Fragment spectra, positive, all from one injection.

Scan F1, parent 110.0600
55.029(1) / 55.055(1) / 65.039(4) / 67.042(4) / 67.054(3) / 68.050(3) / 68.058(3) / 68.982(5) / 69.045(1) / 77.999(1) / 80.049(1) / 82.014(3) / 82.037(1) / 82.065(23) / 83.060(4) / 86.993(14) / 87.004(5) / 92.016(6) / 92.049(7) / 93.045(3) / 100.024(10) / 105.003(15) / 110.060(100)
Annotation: Ion formula C6H8NO+; adduct and structure open. This scan alone may not settle the call. RT 38 s.

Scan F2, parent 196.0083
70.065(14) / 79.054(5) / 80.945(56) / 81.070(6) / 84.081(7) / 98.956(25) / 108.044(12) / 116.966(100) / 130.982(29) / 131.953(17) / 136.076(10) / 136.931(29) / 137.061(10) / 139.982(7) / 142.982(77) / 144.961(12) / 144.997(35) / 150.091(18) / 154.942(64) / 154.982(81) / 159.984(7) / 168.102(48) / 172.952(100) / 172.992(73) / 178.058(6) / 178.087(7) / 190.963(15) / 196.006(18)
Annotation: Reads as inorganic or metal-containing ion. Estimated probability 0.80. RT 38 s.

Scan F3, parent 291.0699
120.081(16) [C8H10N+] / 159.028(100) [C5H4N4NaO+] / 166.086(9) [C9H12NO2+] / 291.070(20) [C10H12N4NaO5+ precursor]
Annotation: [M+Na]+ of C10H12N4O5, probably Inosine, O=c1nc[nH]c2c1ncn2C1OC(CO)C(O)C1O. Class: Purine nucleosides. Estimated probability 0.84. RT 39 s.
Chance of each structure for C10H12N4O5 [M+Na]+: 0.84 Inosine, O=c1nc[nH]c2c1ncn2C1OC(CO)C(O)C1O | 0.16 not listed

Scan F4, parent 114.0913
55.018(1) [C3H3O+ loss of C3H9N] / 55.055(1) [C4H7+ loss of C2H5NO] / 67.054(2) [C5H7+ loss of CH5NO] / 68.050(17) [C4H6N+ loss of C2H6O] / 69.034(2) [C4H5O+ loss of C2H7N] / 69.070(11) [C5H9+ loss of CH3NO] / 70.029(3) [C3H4NO+ loss of C3H8] / 70.037(2) / 71.032(5) / 72.044(5) [C3H6NO+ loss of C3H6] / 72.081(2) [C4H10N+ loss of C2H2O] / 72.937(14) / 79.054(12) [C6H7+ loss of H2O + NH3] / 86.060(4) [C4H8NO+ loss of C2H4] / 86.071(13) / 86.096(1) [C5H12N+ loss of CO] / 90.948(3) / 96.044(1) / 96.081(8) [C6H10N+ loss of H2O] / 97.011(5) / 97.065(2) [C6H9O+ loss of NH3] / 104.082(2) / 114.091(100) [C6H12NO+ precursor]
Annotation: Tentatively Caprolactam, OC1=NCCCCC1 (C6H11NO, [M+H]+). Estimated probability 0.68. RT 41 s.
Chance of each structure: 0.68 Caprolactam, OC1=NCCCCC1 as [M+H]+ | 0.04 Aminocaproic acid, NCCCCCC(=O)O as [M+H-H2O]+ | 0.28 not listed

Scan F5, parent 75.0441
56.965(7) / 57.034(100) [C3H5O+ loss of H2O] / 58.029(5) / 58.037(2) / 58.065(5) / 75.044(12) [C3H7O2+ precursor]
Annotation: Ion C3H7O2+, likely [M+H]+ of C3H6O2; structure open. Estimated probability 0.98. RT 43 s.
Chance of each structure: 0.21 propionate, CCC(=O)O as [M+H]+ | 0.13 Reuterin, O=CCCO as [M+H]+ | 0.11 Hydroxyacetone, CC(=O)CO as [M+H]+ | 0.05 Glycerol, OCC(O)CO as [M+H-H2O]+ | 0.50 not listed

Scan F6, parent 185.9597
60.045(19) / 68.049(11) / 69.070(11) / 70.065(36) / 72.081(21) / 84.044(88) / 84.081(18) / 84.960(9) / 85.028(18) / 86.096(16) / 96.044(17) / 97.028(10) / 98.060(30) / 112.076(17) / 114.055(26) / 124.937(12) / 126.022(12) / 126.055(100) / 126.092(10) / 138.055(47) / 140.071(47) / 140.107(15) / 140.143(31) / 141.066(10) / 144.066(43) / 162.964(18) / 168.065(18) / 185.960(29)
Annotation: No confident match or formula. RT 37 s.

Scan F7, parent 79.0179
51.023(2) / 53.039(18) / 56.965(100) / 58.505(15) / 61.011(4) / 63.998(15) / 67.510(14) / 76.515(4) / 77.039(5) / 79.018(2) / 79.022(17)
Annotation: Best ion formula, uncertain: C5H3O+. May be an in-source fragment. Much of the strong signal is not assigned to this ion. RT 43 s.

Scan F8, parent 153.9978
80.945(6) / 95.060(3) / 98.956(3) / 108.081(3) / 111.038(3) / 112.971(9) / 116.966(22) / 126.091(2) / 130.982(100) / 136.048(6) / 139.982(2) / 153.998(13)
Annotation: Reads as inorganic or metal-containing ion. Estimated probability 0.80. RT 42 s.

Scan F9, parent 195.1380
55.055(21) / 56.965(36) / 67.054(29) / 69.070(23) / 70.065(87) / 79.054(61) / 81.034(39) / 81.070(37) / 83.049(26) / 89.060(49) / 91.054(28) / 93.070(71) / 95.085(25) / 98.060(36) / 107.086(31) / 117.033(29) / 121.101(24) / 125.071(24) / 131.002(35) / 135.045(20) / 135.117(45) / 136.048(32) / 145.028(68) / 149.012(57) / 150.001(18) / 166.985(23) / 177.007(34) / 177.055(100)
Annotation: Neutral losses: C2H4O2 to 135.117. Fragments with one fitting formula: 135.117 C10H15+, 125.071 C6H9N2O+, 121.101 C9H13+, 107.086 C8H11+, 95.085 C7H11+, 93.070 C7H9+, 91.054 C7H7+, 89.060 C4H9O2+, 83.049 C5H7O+, 81.070 C6H9+, 81.034 C5H5O+, 79.054 C6H7+, 69.070 C5H9+, 67.054 C5H7+, 55.055 C4H7+. Commonly read as 91.054 (benzyl or tropylium), 89.060 (polyethylene glycol unit), though other structures fit. RT 48 s.

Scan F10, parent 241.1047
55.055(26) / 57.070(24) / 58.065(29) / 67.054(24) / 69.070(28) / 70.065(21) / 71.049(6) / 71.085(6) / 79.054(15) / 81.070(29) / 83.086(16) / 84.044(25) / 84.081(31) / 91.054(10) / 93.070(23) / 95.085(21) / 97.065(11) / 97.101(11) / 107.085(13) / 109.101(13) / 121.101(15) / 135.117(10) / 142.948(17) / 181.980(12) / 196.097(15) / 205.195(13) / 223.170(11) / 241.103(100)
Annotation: Fragments with one fitting formula: 109.101 C8H13+, 97.101 C7H13+, 97.065 C6H9O+, 95.085 C7H11+, 91.054 C7H7+, 84.081 C5H10N+, 84.044 C4H6NO+, 83.086 C6H11+, 81.070 C6H9+, 79.054 C6H7+, 71.085 C5H11+, 71.049 C4H7O+, 70.065 C4H8N+, 69.070 C5H9+, 67.054 C5H7+, 58.065 C3H8N+, 57.070 C4H9+, 55.055 C4H7+. Commonly read as 91.054 (benzyl or tropylium), 84.081 (lysine or pipecolate immonium), 84.044 (glutamate or glutamine fragment), though other structures fit. RT 45 s.

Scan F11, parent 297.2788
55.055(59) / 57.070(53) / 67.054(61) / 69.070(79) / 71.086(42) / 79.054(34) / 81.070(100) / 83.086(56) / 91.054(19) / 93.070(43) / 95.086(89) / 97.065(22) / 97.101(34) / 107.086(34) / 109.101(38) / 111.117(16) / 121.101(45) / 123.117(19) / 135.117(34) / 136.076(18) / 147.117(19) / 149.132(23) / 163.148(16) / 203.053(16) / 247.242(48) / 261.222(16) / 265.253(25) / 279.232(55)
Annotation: Neutral losses: CH4O to 265.253. Fragments with one fitting formula: 123.117 C9H15+, 111.117 C8H15+, 109.101 C8H13+, 97.101 C7H13+, 97.065 C6H9O+, 95.086 C7H11+, 93.070 C7H9+, 91.054 C7H7+, 83.086 C6H11+, 81.070 C6H9+, 79.054 C6H7+, 71.086 C5H11+, 69.070 C5H9+, 67.054 C5H7+, 57.070 C4H9+, 55.055 C4H7+. Commonly read as 91.054 (benzyl or tropylium), though other structures fit. RT 37 s.

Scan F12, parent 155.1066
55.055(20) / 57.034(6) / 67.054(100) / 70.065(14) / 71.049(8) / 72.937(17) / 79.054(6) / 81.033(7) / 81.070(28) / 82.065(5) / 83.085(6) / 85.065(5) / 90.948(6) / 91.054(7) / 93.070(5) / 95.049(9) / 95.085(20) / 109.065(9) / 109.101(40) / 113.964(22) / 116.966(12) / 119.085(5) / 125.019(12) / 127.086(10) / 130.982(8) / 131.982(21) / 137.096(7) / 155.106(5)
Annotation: Neutral losses: CH2O2 to 109.101, C2H4O2 to 95.085. Fragments with one fitting formula: 137.096 C9H13O+, 127.086 C6H11N2O+, 109.101 C8H13+, 109.065 C7H9O+, 95.085 C7H11+, 95.049 C6H7O+, 93.070 C7H9+, 85.065 C5H9O+, 83.085 C6H11+, 82.065 C5H8N+, 81.070 C6H9+, 81.033 C5H5O+, 79.054 C6H7+, 71.049 C4H7O+, 67.054 C5H7+, 57.034 C3H5O+, 55.055 C4H7+. RT 44 s.

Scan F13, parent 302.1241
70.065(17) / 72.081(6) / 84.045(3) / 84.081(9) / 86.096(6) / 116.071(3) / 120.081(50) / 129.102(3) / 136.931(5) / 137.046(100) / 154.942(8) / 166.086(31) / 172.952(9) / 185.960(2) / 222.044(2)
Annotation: Fragments with one fitting formula: 137.046 C5H5N4O+, 120.081 C8H10N+, 86.096 C5H12N+, 84.081 C5H10N+, 72.081 C4H10N+, 70.065 C4H8N+. Commonly read as 120.081 (phenylalanine immonium), 70.065 (proline immonium), though other structures fit. Candidate ion formulas, none certain: C14H16N5O3+ (74% of fragment height); C14H24NO2S2+ (71% of fragment height). RT 39 s.

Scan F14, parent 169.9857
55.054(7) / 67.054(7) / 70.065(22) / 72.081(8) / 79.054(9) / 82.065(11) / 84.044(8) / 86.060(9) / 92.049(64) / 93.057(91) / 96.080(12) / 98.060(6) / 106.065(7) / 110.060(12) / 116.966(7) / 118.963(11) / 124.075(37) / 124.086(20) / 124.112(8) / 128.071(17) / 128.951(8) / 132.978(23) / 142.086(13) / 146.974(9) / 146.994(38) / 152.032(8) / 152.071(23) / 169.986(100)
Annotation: Not annotated. RT 40 s.

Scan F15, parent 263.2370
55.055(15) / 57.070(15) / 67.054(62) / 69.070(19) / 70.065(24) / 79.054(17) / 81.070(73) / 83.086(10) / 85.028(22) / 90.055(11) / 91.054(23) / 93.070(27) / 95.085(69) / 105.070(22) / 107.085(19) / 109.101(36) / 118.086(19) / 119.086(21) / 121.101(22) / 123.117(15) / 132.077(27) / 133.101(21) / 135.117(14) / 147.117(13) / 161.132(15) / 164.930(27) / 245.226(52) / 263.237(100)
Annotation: Neutral losses: H2O to 245.226. Fragments with one fitting formula: 161.132 C12H17+, 147.117 C11H15+, 135.117 C10H15+, 133.101 C10H13+, 123.117 C9H15+, 121.101 C9H13+, 119.086 C9H11+, 109.101 C8H13+, 107.085 C8H11+, 105.070 C8H9+, 95.085 C7H11+, 93.070 C7H9+, 91.054 C7H7+, 83.086 C6H11+, 81.070 C6H9+, 79.054 C6H7+, 69.070 C5H9+, 67.054 C5H7+, 57.070 C4H9+, 55.055 C4H7+. Commonly read as 91.054 (benzyl or tropylium), though other structures fit. RT 42 s.

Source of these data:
Organism: Mus musculus
Mass spectrometer: Q Exactive
Preparation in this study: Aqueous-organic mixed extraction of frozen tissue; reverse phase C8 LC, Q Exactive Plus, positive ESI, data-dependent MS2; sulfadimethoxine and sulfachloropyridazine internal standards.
Treatment: Trypanosoma cruzi infection
Method: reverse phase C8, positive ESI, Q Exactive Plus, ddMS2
Setting: 5 cm from anus
Health: Chagas disease
Material: large intestine tissue
Time: 89 days post infection
Project: Mice GIMap Large-Intestine Positive
